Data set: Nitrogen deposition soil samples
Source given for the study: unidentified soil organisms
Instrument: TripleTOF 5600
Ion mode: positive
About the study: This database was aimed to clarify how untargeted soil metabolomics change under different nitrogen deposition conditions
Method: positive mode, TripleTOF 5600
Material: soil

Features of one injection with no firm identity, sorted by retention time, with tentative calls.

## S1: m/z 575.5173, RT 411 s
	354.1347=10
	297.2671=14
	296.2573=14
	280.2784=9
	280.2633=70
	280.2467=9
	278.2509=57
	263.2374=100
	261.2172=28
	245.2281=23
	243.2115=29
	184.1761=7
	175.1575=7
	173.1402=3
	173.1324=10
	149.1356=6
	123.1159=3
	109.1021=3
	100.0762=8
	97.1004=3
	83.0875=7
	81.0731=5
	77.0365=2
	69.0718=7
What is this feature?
Ranked ion formulas (unconfirmed): C36H67N2O3+, score 0.16. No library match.

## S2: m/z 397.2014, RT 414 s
	334.2051=24
	333.1912=11
	263.1269=42 <C15H19O4+>
	129.0548=14 <C6H9O3+>
	119.0846=100 <C9H11+>
	102.1276=36
	100.1094=4
	91.0534=8 <C7H7+>
	85.0237=11
	83.0839=5
	83.0514=13
	69.0324=7 <C4H5O+>
Which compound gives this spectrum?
C24H29O5+; most likely C24H28O5 as [M+H]+. No structure assigned. A better scan would help confirm this. (p = 0.82).
Candidates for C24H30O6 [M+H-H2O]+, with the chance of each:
- Dimethyldibenzylidene sorbitol, Cc1ccc(C2OC3COC(c4ccc(C)c(C)c4)OC3C(C(O)CO)O2)cc1C, p=0.17
- Cc1ccc(C)c(C2OC3COC(c4cc(C)ccc4C)OC3C(C(O)CO)O2)c1, p=0.04
- none of these, p=0.79

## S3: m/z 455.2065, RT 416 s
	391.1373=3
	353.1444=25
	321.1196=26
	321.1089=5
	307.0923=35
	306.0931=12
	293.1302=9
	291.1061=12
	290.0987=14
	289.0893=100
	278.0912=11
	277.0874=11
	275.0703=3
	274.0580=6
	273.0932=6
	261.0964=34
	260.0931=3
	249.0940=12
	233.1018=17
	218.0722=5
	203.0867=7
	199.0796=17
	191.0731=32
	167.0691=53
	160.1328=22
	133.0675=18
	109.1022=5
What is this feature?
Best ion formula, uncertain: C26H31O7+. A better scan would help confirm this. Much of the strong signal is not assigned to this ion.

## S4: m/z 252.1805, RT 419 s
	150.0520=22
	89.0569=50
	73.0278=100 <C3H5O2+>
	57.0686=27 <C4H9+>
	55.0543=20 <C4H7+>
	45.0367=39
Best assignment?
[M+NH4]+ of C11H22O5; a weak lead is 2-[2-(2-butoxyethoxy)ethoxy]ethyl formate, CCCCOCCOCCOCCOC=O or something close to it. Likely class: Carboxylic acids and derivatives. (p = 0.52).
Candidates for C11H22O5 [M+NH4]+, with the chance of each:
- 2-[2-(2-butoxyethoxy)ethoxy]ethyl formate, CCCCOCCOCCOCCOC=O, p=0.41
- none of these, p=0.59

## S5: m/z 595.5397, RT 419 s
	318.2367=11
	298.2670=3
	297.2612=9 <C22H33+>
	296.2599=12 <C18H34NO2+>
	281.2340=3
	280.2632=100 <C18H34NO+>
	279.2335=6 <C18H31O2+>
	263.2353=23
	262.2388=3
	245.2288=15 <C18H29+>
	179.1775=2
	169.1233=3
	165.1658=3
	163.1500=3
	128.1082=2
	127.1106=3
	109.1022=2
	95.0866=3
Which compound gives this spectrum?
Best ion formula, uncertain: C36H71N2O4+. (p = 0.65)

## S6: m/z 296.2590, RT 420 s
	296.2580=25 <precursor>
	279.2307=98 <C18H31O2+>
	261.2197=22 <C18H29O+>
	243.2103=10 <C18H27+>
	233.2253=9 <C17H29+>
	181.1566=8
	169.1210=100
	155.1413=8
	153.1256=15
	149.1303=11
	139.1106=10 <C9H15O+>
	137.0948=13
	135.1158=41 <C10H15+>
	131.0853=9 <C10H11+>
	127.1112=80 <C8H15O+>
	123.1152=12
	121.1002=23 <C9H13+>
	119.0842=27
	109.1002=63 <C8H13+>
	107.0852=22 <C8H11+>
	105.0692=12 <C8H9+>
	97.0633=13
	95.0853=84 <C7H11+>
	93.0699=38 <C7H9+>
	91.0544=24 <C7H7+>
	83.0853=14 <C6H11+>
	83.0499=9 <C5H7O+>
	81.0703=86 <C6H9+>
	79.0550=44 <C6H7+>
	77.0404=12
	69.0699=29 <C5H9+>
	67.0554=93 <C5H7+>
	57.0715=92 <C4H9+>
	55.0556=20 <C4H7+>
	43.0576=10
	41.0415=16
Identity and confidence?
Ion formula C18H34NO2+; adduct and structure open. (p = 0.99)

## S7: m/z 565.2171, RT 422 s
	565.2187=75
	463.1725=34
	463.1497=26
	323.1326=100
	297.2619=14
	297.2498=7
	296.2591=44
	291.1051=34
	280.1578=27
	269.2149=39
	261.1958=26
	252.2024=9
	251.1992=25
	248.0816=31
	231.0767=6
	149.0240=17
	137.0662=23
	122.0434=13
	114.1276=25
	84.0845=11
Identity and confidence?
Ion formula C30H38KO8+; adduct and structure open. This ion alone may not settle the call.

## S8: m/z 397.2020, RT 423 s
	397.1979=37 <precursor>
	351.1996=12 <C23H27O3+>
	337.2260=8
	337.2128=8
	334.2010=18
	333.1881=17 <C23H25O2+>
	295.0682=2
	263.1302=45 <C15H19O4+>
	207.1011=18 <C12H15O3+>
	199.1146=8
	185.0985=6
	171.1156=14
	157.0991=8
	156.0957=9
	155.0766=5
	149.0962=3
	145.0980=9
	143.0805=3
	135.0800=54 <C9H11O+>
	133.0643=29 <C9H9O+>
	129.0524=5
	119.0844=100 <C9H11+>
	117.0646=5
	113.0612=6 <C6H9O2+>
	111.0433=7 <C6H7O2+>
	107.0864=32 <C8H11+>
	105.0709=9 <C8H9+>
	102.1289=34
	101.0217=12
	100.1117=11
	95.0489=3
	91.0542=10 <C7H7+>
	89.0605=3
	83.0491=11 <C5H7O+>
	79.0587=8
	69.0353=8
Identity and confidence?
Best ion formula, uncertain: C24H29O5+. (p = 0.60)
